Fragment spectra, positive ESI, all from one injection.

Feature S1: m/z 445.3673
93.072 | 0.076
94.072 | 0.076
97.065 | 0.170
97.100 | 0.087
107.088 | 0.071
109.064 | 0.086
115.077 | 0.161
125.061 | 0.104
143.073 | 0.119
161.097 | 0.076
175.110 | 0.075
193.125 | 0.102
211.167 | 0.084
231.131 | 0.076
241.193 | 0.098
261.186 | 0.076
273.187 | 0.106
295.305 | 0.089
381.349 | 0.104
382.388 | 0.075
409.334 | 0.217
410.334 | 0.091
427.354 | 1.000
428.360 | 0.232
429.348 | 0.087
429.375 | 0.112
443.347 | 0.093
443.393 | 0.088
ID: Best ion formula, uncertain: C29H49O3+. Estimated probability 0.90. Elutes at 519 s.
Peak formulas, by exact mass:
- 427.354 = C29H47O2+ (H2O lost)
- 381.349 = C28H45+ (CH2O2 + H2O lost)
- 261.186 = C17H25O2+
- 241.193 = C18H25+
- 175.110 = C12H15O+
- 161.097 = C11H13O+
- 125.061 = C7H9O2+
- 109.064 = C7H9O+
- 97.100 = C7H13+
- 97.065 = C6H9O+
Candidates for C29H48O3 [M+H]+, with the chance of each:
- 0.14 b-hydroxy-4b-methyl-5a-cholest-7-ene-4a-carboxylate, CC(C)CCCC(C)C1CCC2C3=CCC4C(C)(CCC(O)C4(C)C(=O)O)C3CCC21C
- 0.86 not listed

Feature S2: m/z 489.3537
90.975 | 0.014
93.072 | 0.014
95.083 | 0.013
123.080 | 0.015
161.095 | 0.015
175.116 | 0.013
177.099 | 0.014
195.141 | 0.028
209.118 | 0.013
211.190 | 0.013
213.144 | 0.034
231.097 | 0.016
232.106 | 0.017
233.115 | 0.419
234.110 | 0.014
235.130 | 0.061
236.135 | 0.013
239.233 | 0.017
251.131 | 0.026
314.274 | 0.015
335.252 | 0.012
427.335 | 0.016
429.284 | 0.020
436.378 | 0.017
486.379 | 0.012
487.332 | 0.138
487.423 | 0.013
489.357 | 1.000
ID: Best ion formula, uncertain: C30H49O5+. This scan alone may not settle the call. Estimated probability 0.73. Elutes at 520 s.
Peak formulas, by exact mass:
- 489.357 = precursor
- 233.115 = C14H17O3+

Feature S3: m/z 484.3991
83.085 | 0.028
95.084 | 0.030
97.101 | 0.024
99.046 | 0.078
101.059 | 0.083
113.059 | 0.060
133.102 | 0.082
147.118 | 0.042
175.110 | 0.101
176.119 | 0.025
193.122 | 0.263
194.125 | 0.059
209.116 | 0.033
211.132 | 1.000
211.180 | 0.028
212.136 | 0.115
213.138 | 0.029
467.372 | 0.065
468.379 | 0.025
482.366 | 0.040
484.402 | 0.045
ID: Ion C28H54NO5+, likely [M+NH4]+ of C28H50O5; structure open. Estimated probability 0.81. Elutes at 520 s.
Peak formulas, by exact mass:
- 484.402 = precursor
- 467.372 = C28H51O5+ (NH3 lost)
- 211.132 = C12H19O3+
- 193.122 = C12H17O2+
- 175.110 = C12H15O+
- 147.118 = C11H15+
- 133.102 = C10H13+
- 113.059 = C6H9O2+
- 101.059 = C5H9O2+

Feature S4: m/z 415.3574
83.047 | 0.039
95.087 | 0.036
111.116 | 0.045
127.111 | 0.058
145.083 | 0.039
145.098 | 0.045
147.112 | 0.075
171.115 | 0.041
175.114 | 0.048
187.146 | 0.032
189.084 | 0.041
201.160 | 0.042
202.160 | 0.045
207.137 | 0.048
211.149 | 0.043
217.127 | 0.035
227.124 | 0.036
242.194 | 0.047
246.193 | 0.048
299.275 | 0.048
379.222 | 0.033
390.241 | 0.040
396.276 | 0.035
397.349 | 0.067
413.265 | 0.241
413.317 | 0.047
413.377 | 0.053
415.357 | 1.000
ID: Best ion formula, uncertain: C28H47O2+. Elutes at 521 s.

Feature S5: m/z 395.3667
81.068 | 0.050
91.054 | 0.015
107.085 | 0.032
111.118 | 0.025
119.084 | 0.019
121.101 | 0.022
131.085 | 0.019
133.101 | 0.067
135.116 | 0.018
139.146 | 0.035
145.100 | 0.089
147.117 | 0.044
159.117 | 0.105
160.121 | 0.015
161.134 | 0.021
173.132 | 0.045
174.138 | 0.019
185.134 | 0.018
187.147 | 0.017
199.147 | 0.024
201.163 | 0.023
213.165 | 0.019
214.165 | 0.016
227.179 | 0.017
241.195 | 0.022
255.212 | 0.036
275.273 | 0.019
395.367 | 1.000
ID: Best ion formula, uncertain: C29H47+. Estimated probability 0.88. Elutes at 525 s.
Peak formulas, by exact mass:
- 395.367 = precursor
- 275.273 = C20H35+
- 255.212 = C19H27+
- 241.195 = C18H25+
- 227.179 = C17H23+
- 201.163 = C15H21+
- 199.147 = C15H19+
- 187.147 = C14H19+
- 173.132 = C13H17+
- 159.117 = C12H15+
- 147.117 = C11H15+
- 145.100 = C11H13+
- 135.116 = C10H15+
- 133.101 = C10H13+
- 131.085 = C10H11+
- 121.101 = C9H13+
- 111.118 = C8H15+
- 107.085 = C8H11+
- 91.054 = C7H7+
Candidates, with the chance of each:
- 0.19 Ikshusterol, CCC(CCC(C)C1CCC2C3C(O)C=C4CC(O)CCC4(C)C3CCC12C)C(C)C as [M+H-2H2O]+
- 0.04 Stigmast-4-ene-3,6-diol, CCC(CCC(C)C1CCC2C3CC(O)C4=CC(O)CCC4(C)C3CCC12C)C(C)C as [M+H-2H2O]+
- 0.04 CCC(CCC(C)C1CCC2C3C=CC4=CC=CCC4(C)C3CCC12C)C(C)C as [M+H]+
- 0.73 not listed

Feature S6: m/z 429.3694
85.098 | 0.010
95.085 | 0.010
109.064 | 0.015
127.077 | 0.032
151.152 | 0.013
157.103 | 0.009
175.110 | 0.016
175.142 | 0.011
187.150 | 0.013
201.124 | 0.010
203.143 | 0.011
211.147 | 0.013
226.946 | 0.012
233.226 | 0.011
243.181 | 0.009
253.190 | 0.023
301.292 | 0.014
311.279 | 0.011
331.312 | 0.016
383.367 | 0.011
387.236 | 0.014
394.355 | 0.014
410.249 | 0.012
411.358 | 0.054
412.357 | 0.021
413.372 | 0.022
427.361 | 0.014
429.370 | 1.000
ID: The ion is C29H49O2+. This scan alone may not settle the call. Elutes at 543 s.

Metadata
Source given for the study: Homo sapiens
Acquired on: maXis
Preparation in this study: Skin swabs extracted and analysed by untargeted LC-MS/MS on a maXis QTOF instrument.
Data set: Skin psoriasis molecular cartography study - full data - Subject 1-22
Tags: Skin, Psoriasis
